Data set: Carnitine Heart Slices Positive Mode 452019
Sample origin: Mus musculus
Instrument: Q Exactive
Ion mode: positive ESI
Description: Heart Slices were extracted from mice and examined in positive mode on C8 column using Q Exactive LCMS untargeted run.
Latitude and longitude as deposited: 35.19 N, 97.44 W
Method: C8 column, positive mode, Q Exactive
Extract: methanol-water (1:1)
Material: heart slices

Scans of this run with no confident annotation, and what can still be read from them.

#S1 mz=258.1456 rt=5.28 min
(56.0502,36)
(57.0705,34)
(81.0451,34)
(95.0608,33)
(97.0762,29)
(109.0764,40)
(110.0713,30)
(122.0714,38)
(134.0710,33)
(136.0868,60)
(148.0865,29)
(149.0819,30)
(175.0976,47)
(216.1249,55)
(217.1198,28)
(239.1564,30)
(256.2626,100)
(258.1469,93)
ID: Ion formula probably C12H16N7+. Another ion of the same compound would help confirm this.
Assigned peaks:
- 56.0502 C3H6N+
- 57.0705 C4H9+
- 81.0451 C4H5N2+
- 95.0608 C5H7N2+
- 97.0762 C5H9N2+
- 109.0764 C6H9N2+
- 110.0713 C5H8N3+
- 122.0714 C6H8N3+
- 134.0710 C7H8N3+
- 136.0868 C7H10N3+
- 148.0865 C8H10N3+
- 149.0819 C7H9N4+
- 175.0976 C9H11N4+ (C3H5N3 lost)
- 216.1249 C11H14N5+ (CH2N2 lost)
- 217.1198 C10H13N6+ (C2H3N lost)
- 258.1469 C12H16N7+ (precursor)

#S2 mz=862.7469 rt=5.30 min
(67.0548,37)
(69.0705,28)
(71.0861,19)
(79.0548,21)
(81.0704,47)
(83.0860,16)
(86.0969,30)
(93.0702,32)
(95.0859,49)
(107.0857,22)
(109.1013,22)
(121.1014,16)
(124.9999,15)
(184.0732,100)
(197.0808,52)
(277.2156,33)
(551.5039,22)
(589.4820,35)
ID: Low-mass fragments fit 121.1014 C9H13+, 109.1013 C8H13+, 107.0857 C8H11+, 95.0859 C7H11+, 93.0702 C7H9+, 86.0969 C5H12N+, 83.0860 C6H11+, 81.0704 C6H9+, 79.0548 C6H7+, 71.0861 C5H11+, 69.0705 C5H9+, 67.0548 C5H7+. Formula: undetermined. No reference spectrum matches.

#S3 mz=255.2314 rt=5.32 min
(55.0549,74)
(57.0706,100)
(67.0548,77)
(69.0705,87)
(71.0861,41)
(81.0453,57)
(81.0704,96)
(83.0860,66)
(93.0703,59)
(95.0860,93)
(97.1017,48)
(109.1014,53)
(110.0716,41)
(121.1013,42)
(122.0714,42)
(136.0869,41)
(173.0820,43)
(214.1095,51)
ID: Ion C16H31O2+, likely [M+H]+ of C16H30O2; structure open.
Assigned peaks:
- 55.0549 C4H7+
- 57.0706 C4H9+
- 67.0548 C5H7+
- 69.0705 C5H9+
- 71.0861 C5H11+
- 81.0704 C6H9+
- 83.0860 C6H11+
- 93.0703 C7H9+
- 95.0860 C7H11+
- 97.1017 C7H13+
- 109.1014 C8H13+
- 121.1013 C9H13+

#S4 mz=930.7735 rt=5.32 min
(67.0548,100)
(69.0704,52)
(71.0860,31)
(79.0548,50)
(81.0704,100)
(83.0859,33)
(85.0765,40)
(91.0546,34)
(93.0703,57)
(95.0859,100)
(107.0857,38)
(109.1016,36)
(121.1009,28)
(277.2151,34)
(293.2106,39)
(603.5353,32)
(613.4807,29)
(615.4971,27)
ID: Ion formula probably C57H104NO8+.
Assigned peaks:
- 67.0548 C5H7+
- 69.0704 C5H9+
- 71.0860 C5H11+
- 79.0548 C6H7+
- 81.0704 C6H9+
- 83.0859 C6H11+
- 91.0546 C7H7+
- 93.0703 C7H9+
- 95.0859 C7H11+
- 107.0857 C8H11+
- 109.1016 C8H13+
- 121.1009 C9H13+
- 293.2106 C18H29O3+
- 603.5353 C39H71O4+
- 615.4971 C39H67O5+

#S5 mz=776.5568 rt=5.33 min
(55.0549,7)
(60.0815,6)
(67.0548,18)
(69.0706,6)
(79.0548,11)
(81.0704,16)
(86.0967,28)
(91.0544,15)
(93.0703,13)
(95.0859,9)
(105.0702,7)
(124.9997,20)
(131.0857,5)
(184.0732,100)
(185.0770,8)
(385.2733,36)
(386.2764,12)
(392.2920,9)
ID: Ion formula probably C45H79NO7P+.
Assigned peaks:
- 55.0549 C4H7+
- 60.0815 C3H10N+
- 67.0548 C5H7+
- 69.0706 C5H9+
- 79.0548 C6H7+
- 81.0704 C6H9+
- 86.0967 C5H12N+
- 91.0544 C7H7+
- 93.0703 C7H9+
- 95.0859 C7H11+
- 105.0702 C8H9+
- 124.9997 C2H6O4P+
- 131.0857 C10H11+
- 184.0732 C5H15NO4P+
- 392.2920 C20H43NO4P+

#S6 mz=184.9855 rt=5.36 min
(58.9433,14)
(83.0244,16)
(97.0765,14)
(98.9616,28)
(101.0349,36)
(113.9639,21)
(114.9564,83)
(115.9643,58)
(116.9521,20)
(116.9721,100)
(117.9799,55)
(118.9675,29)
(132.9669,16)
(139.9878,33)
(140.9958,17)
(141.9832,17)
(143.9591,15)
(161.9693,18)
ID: Likely inorganic or metal-containing ion.

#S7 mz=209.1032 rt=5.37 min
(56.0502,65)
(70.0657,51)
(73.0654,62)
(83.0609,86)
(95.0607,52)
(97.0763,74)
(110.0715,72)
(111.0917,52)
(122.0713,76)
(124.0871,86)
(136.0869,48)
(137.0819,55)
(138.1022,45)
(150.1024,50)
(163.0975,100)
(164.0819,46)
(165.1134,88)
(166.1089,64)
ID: Ion formula probably C9H13N4O2+. This scan alone may not settle the call.
Assigned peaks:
- 56.0502 C3H6N+
- 70.0657 C4H8N+
- 73.0654 C4H9O+
- 83.0609 C4H7N2+
- 95.0607 C5H7N2+
- 97.0763 C5H9N2+
- 110.0715 C5H8N3+ (C4H5NO2 lost)
- 111.0917 C6H11N2+ (C3H2N2O2 lost)
- 122.0713 C6H8N3+ (C3H5NO2 lost)
- 124.0871 C6H10N3+ (C3H3NO2 lost)
- 136.0869 C7H10N3+ (C2H3NO2 lost)
- 137.0819 C6H9N4+ (C3H4O2 lost)
- 138.1022 C7H12N3+ (C2HNO2 lost)
- 150.1024 C8H12N3+ (CHNO2 lost)
- 163.0975 C8H11N4+ (CH2O2 lost)
- 164.0819 C8H10N3O+ (CH3NO lost)
- 165.1134 C8H13N4+ (CO2 lost)

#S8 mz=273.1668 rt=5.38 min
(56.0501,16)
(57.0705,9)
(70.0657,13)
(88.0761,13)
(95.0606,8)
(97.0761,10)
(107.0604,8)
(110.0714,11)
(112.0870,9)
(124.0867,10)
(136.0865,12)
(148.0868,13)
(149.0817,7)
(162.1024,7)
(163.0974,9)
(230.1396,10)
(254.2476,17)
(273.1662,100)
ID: Low-mass fragments fit 162.1024 C9H12N3+, 148.0868 C8H10N3+, 124.0867 C6H10N3+, 112.0870 C5H10N3+, 110.0714 C5H8N3+, 107.0604 C6H7N2+, 97.0761 C5H9N2+, 95.0606 C5H7N2+, 70.0657 C4H8N+, 57.0705 C4H9+, 56.0501 C3H6N+. Often a marker: 110.0714 (histidine immonium), 70.0657 (proline immonium); isomers are possible. Formula: undetermined. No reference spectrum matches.
